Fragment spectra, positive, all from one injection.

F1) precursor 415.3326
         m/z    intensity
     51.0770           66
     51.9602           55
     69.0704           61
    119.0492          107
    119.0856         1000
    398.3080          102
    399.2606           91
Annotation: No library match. Formula: undetermined. Elutes at 152 s.

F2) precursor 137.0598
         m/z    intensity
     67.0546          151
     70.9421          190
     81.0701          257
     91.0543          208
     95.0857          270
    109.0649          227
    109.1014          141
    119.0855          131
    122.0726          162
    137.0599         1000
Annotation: Composition C8H9O2+; not identified further. A better scan would help confirm this. Elutes at 153 s.

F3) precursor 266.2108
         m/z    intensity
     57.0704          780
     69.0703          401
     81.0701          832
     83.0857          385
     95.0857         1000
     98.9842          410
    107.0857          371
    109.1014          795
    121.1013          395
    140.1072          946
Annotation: Tentative composition C16H28NO2+. Elutes at 153 s.
Fragment ions: 140.1072 C8H14NO+; 121.1013 C9H13+; 109.1014 C8H13+; 107.0857 C8H11+; 95.0857 C7H11+; 83.0857 C6H11+; 81.0701 C6H9+; 69.0703 C5H9+; 57.0704 C4H9+

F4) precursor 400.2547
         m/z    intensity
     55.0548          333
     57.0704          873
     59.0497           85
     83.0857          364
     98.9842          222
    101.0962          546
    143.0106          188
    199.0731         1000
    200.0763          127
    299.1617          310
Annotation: [M+H]+ of C18H39O7P; best candidate, uncertain: Tri(butoxyethyl)phosphate, CCCCOCCOP(=O)(OCCOCCCC)OCCOCCCC. What was isolated is the M+1 isotope of that ion. Elutes at 154 s.

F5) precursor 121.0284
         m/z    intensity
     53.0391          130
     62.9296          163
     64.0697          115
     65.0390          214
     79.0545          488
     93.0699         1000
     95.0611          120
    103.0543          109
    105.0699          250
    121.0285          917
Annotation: Composition C7H5O2+; not identified further. Elutes at 157 s.

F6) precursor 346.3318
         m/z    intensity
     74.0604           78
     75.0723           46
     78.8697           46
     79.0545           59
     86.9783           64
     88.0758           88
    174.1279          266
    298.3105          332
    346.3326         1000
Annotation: [M+H]+ of C20H43NO3; a weak lead is N,N-bis(2-hydroxyethyl)hexadecan-1-amine oxide, CCCCCCCCCCCCCCCC[N+]([O-])(CCO)CCO or something close to it. Elutes at 157 s.
Chance of each structure for C20H43NO3 [M+H]+: N,N-bis(2-hydroxyethyl)hexadecan-1-amine oxide, CCCCCCCCCCCCCCCC[N+]([O-])(CCO)CCO (0.64); not listed (0.36)
Fragment ions: 346.3326 precursor; 298.3105 C19H40NO+ (CH4O2 lost); 88.0758 C4H10NO+; 79.0545 C6H7+; 74.0604 C3H8NO+

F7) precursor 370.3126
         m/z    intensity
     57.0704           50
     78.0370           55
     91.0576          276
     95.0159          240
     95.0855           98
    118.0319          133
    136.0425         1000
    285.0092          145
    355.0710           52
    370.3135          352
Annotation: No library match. Formula: undetermined. Elutes at 157 s.

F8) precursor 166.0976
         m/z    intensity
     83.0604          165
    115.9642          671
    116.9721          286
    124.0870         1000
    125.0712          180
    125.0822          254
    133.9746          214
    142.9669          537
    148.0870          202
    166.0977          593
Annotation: Ion C8H12N3O+, likely [M+H]+ of C8H11N3O; structure open. Elutes at 158 s.

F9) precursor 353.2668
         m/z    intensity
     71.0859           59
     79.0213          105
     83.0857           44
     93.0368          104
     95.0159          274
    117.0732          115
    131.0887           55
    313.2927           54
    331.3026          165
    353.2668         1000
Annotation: Tentative composition C21H37O4+. The call may need more than this one scan. Elutes at 158 s.

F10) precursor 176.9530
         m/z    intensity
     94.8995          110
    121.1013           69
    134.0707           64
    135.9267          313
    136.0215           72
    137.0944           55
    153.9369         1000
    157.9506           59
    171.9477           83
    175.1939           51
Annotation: Likely inorganic or metal-containing ion. Elutes at 160 s.

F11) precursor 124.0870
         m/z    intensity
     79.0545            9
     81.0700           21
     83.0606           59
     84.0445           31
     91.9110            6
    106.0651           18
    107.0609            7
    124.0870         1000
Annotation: Composition C6H10N3+; not identified further. Elutes at 161 s.

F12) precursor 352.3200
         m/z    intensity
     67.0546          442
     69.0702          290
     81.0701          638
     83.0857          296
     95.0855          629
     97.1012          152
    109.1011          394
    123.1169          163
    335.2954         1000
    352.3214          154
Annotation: Tentatively the lipid FA 22:3 (C22H38O2, [M+NH4]+). Elutes at 163 s.
Fragment ions: 352.3214 precursor; 335.2954 C22H39O2+ (NH3 lost); 123.1169 C9H15+; 109.1011 C8H13+; 97.1012 C7H13+; 95.0855 C7H11+; 83.0857 C6H11+; 81.0701 C6H9+; 69.0702 C5H9+; 67.0546 C5H7+

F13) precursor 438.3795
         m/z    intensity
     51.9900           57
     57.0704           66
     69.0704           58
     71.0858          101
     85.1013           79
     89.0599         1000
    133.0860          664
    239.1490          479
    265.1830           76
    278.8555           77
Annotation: Ion C23H52NO6+, likely [M+NH4]+ of C23H48O6; structure open. Elutes at 163 s.
Chance of each structure for C23H48O6 [M+NH4]+: 2-[2-[2-[2-(2-tridecoxyethoxy)ethoxy]ethoxy]ethoxy]ethanol, CCCCCCCCCCCCCOCCOCCOCCOCCOCCO (0.13); CCCCCCCCCCCC(C)OCCOCCOCCOCCOCCO (in silico) (0.08); CCCCCCCC(CCCCC)OCCOCCOCCOCCOCCO (0.03); not listed (0.76)
Fragment ions: 239.1490 C10H23O6+; 85.1013 C6H13+; 71.0858 C5H11+; 69.0704 C5H9+; 57.0704 C4H9+

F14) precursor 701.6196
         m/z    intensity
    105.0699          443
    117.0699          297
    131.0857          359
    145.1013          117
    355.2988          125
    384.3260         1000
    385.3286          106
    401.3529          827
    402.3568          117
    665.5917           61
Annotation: [M+H]+ of C44H80N2O4; a weak lead is CCCCCCC(O)CCCCCCCCCCC(=O)NCc1cccc(CNC(=O)CCCCCCCCCCC(O)CCCCCC)c1 or something close to it. Elutes at 179 s.
Chance of each structure for C44H80N2O4 [M+H]+: CCCCCCC(O)CCCCCCCCCCC(=O)NCc1cccc(CNC(=O)CCCCCCCCCCC(O)CCCCCC)c1 (0.53); not listed (0.47)
Fragment ions: 401.3529 C26H45N2O+; 384.3260 C26H42NO+; 355.2988 C25H39O+; 145.1013 C11H13+; 131.0857 C10H11+; 117.0699 C9H9+; 105.0699 C8H9+

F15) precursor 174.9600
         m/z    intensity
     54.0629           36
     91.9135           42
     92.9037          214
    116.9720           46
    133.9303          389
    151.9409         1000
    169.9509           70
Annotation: Likely inorganic or metal-containing ion. Elutes at 180 s.

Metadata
MS platform: Q Exactive
This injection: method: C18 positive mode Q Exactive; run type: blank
Study: ONR Primary - Human-Plasma
Tags: GNPS, metabolomics, sleep, humans
